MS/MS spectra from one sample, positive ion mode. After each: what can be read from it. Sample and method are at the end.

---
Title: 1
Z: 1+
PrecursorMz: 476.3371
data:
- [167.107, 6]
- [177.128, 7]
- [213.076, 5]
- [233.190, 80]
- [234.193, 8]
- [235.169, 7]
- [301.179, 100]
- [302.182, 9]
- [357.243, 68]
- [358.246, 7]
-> C28H46NO5+; most likely C28H42O5 as [M+NH4]+. No structure assigned. This scan alone may not settle the call. Confidence 0.87. tR 4.9 min.
Assigned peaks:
m/z 167.107 C10H15O2+
m/z 177.128 C12H17O+
m/z 213.076 C10H13O5+
m/z 233.190 C16H25O+
m/z 235.169 C15H23O2+
m/z 301.179 C19H25O3+
m/z 357.243 C23H33O3+

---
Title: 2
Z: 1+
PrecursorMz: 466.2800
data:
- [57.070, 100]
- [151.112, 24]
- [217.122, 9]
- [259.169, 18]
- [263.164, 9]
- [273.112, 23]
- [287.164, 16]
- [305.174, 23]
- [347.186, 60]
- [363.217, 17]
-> C25H40NO7+; most likely C25H36O7 as [M+NH4]+. No structure assigned. Confidence 0.86. tR 4.9 min.
Assigned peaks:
m/z 57.070 C4H9+
m/z 151.112 C10H15O+
m/z 217.122 C14H17O2+
m/z 259.169 C17H23O2+
m/z 263.164 C16H23O3+
m/z 287.164 C18H23O3+
m/z 305.174 C18H25O4+
m/z 347.186 C20H27O5+
m/z 363.217 C21H31O5+

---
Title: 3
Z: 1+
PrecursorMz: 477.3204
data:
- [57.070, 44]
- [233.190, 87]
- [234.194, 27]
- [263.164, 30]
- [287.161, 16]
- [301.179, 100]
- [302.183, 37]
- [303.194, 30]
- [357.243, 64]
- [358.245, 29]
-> Best ion formula, uncertain: C28H45O6+. Class: Steroids and steroid derivatives. Confidence 0.57. tR 4.9 min.
Assigned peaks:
m/z 57.070 C4H9+
m/z 233.190 C16H25O+
m/z 263.164 C16H23O3+
m/z 301.179 C19H25O3+
m/z 357.243 C23H33O3+
Possible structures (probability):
C=C(CC(O)C(C)(O)C1CCC2(O)C3=CC(=O)C4CC(O)C(O)CC4(C)C3CCC12C)C(C)C as [M+H]+: 4%
makisterone B, CC(CO)C(C)CC(O)C(C)(O)C1CCC2(O)C3=CC(=O)C4CC(O)C(O)CC4(C)C3CCC12C as [M+H-H2O]+: 4%
Makisteron-A, CC(CC(O)C(C)(O)C1CCC2(O)C3=CC(=O)C4CC(O)C(O)CC4(C)C3CCC12C)C(C)(C)O as [M+H-H2O]+: 4%
none of these: 88%

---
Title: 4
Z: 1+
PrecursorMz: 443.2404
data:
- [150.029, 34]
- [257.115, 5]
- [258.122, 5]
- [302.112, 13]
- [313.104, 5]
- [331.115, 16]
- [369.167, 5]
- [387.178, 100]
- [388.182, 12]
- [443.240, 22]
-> C24H36NaO6+; most likely C24H36O6 as [M+Na]+. No structure assigned. Confidence 0.89. tR 4.9 min.
Assigned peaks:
m/z 257.115 C14H18NaO3+
m/z 302.112 C15H19NaO5+•
m/z 313.104 C16H18NaO5+
m/z 331.115 C16H20NaO6+
m/z 369.167 C20H26NaO5+ loss of C4H10O
m/z 387.178 C20H28NaO6+ loss of C4H8
m/z 443.240 C24H36NaO6+ precursor

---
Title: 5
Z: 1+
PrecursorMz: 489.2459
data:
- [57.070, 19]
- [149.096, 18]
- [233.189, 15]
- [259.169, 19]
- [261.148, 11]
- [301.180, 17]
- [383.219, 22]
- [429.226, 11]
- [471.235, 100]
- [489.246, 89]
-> Best ion formula, uncertain: C25H38NaO8+. Confidence 0.56. tR 4.9 min.
Assigned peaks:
m/z 57.070 C4H9+
m/z 149.096 C10H13O+
m/z 233.189 C16H25O+
m/z 259.169 C17H23O2+
m/z 261.148 C16H21O3+
m/z 301.180 C19H25O3+
m/z 383.219 C22H32NaO4+
m/z 429.226 C23H34NaO6+ loss of C2H4O2
m/z 471.235 C25H36NaO7+ loss of H2O
m/z 489.246 C25H38NaO8+ precursor

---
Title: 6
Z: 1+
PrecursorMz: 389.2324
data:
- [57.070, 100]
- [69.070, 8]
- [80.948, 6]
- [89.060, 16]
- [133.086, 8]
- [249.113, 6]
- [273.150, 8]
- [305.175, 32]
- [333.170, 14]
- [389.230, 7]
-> Best ion formula, uncertain: C23H33O5+. Confidence 0.80. tR 4.9 min.
Assigned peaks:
m/z 57.070 C4H9+
m/z 69.070 C5H9+
m/z 249.113 C14H17O4+
m/z 273.150 C17H21O3+
m/z 305.175 C18H25O4+ loss of C5H8O
m/z 333.170 C19H25O5+ loss of C4H8
m/z 389.230 C23H33O5+ precursor

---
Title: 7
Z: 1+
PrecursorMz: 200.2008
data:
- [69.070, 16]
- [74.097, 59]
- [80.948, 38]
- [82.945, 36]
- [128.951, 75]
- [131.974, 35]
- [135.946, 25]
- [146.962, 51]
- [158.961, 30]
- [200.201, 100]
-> Best ion formula, uncertain: C12H26NO+. Much of the strong signal is not assigned to this ion. tR 4.9 min.

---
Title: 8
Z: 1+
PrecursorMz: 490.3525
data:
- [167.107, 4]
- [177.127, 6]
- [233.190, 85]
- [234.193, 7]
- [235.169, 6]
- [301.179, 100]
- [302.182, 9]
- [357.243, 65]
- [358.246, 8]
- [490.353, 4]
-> C29H48NO5+; most likely C29H44O5 as [M+NH4]+. No structure assigned. This scan alone may not settle the call. Confidence 0.86. tR 4.9 min.
Assigned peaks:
m/z 167.107 C10H15O2+
m/z 177.127 C12H17O+
m/z 233.190 C16H25O+
m/z 235.169 C15H23O2+
m/z 301.179 C19H25O3+
m/z 357.243 C23H33O3+
m/z 490.353 C29H48NO5+ precursor

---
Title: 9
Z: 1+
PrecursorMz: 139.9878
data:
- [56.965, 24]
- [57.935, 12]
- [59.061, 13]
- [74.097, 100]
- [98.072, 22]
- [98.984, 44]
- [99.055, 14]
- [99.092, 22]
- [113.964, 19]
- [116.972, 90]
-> Likely inorganic or metal-containing ion. Confidence 0.80. tR 4.9 min.

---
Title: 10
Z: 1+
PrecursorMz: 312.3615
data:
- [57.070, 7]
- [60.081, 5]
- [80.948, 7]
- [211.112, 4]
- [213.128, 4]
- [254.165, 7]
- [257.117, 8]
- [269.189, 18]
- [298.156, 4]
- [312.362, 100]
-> Small ions: 60.081 C3H10N+, 57.070 C4H9+. tR 4.8 min.

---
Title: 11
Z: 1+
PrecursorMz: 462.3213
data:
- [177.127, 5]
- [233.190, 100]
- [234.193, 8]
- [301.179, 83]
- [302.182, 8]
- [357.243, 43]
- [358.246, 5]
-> Best ion formula, uncertain: C27H44NO5+. Confidence 0.61. tR 4.8 min.
Assigned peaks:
m/z 177.127 C12H17O+
m/z 233.190 C16H25O+
m/z 301.179 C19H25O3+
m/z 357.243 C23H33O3+

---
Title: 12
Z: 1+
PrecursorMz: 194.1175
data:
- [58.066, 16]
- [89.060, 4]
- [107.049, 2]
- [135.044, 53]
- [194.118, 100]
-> C11H16NO2+; most likely C11H16NO2 as [M]+. No structure assigned. Confidence 0.88. tR 5.0 min.
Assigned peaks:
m/z 58.066 C3H8N+
m/z 107.049 C7H7O+ loss of C4H9NO
m/z 135.044 C8H7O2+ loss of C3H9N
m/z 194.118 C11H16NO2+ precursor
Possible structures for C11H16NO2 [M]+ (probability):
(4-carboxyphenyl)methyl-trimethylazanium, C[N+](C)(C)Cc1ccc(C(=O)O)cc1: 57%
(3-carboxyphenyl)methyl-trimethylazanium, C[N+](C)(C)Cc1cccc(C(=O)O)c1: 6%
none of these: 37%

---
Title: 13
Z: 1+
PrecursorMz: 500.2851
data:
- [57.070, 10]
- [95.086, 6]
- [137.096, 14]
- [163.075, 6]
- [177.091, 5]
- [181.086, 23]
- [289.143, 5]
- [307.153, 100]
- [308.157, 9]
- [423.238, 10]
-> Best ion formula, uncertain: C25H42NO9+. This scan alone may not settle the call. Confidence 0.76. tR 4.9 min.
Assigned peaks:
m/z 57.070 C4H9+
m/z 95.086 C7H11+
m/z 137.096 C9H13O+
m/z 163.075 C10H11O2+
m/z 177.091 C11H13O2+
m/z 181.086 C10H13O3+
m/z 307.153 C17H23O5+
m/z 423.238 C23H35O7+ loss of C2H7NO2

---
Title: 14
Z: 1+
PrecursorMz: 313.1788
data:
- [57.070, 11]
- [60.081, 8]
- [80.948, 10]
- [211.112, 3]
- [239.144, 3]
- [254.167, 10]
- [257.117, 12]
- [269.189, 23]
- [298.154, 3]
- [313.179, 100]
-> C20H25O3+; most likely C20H24O3 as [M+H]+. No structure assigned. Confidence 0.84. tR 4.9 min.
Assigned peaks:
m/z 57.070 C4H9+
m/z 211.112 C15H15O+
m/z 239.144 C17H19O+ loss of C3H6O2
m/z 254.167 C18H22O+•
m/z 257.117 C16H17O3+ loss of C4H8
m/z 269.189 C19H25O+ loss of CO2
m/z 313.179 C20H25O3+ precursor

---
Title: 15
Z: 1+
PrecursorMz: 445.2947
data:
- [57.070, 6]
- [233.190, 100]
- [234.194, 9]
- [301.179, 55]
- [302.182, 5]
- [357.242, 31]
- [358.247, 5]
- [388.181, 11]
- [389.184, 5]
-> Best ion formula, uncertain: C27H41O5+. This scan alone may not settle the call. Confidence 0.84. tR 4.9 min.
Assigned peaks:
m/z 57.070 C4H9+
m/z 233.190 C16H25O+
m/z 301.179 C19H25O3+
m/z 357.242 C23H33O3+ loss of C4H8O2
Possible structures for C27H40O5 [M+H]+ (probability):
CC(C)CC=CC(C)C1CCC2C(=CC(=O)OC3(C)CCC(O)CC3=O)C(=O)CCC21C: 27%
none of these: 73%

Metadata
Source given for the study: environmental samples
MS platform: Q Exactive
Preparation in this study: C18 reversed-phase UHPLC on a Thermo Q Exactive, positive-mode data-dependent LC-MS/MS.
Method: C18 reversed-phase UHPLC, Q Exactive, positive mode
Study: EMP 500 Metabolomics
